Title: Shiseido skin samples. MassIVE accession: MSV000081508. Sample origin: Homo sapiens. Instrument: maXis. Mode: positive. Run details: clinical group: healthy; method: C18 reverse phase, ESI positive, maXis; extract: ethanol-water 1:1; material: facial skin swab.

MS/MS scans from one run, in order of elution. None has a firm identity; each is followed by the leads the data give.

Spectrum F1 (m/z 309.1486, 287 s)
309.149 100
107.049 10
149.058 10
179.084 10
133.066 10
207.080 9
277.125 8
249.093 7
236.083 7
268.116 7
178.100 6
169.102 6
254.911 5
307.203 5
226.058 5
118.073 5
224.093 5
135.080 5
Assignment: Best ion formula, uncertain: C20H21O3+.

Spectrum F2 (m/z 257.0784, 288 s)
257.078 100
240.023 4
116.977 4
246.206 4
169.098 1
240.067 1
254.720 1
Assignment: Best ion formula, uncertain: C13H14NaO4+. This ion alone may not settle the call.

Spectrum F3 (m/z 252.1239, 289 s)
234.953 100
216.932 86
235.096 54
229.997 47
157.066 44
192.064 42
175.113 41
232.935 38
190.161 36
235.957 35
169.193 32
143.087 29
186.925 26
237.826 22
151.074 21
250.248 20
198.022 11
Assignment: Best ion formula, uncertain: C13H18NO4+. This scan alone may not settle the call. Much of the strong signal is not assigned to this ion.
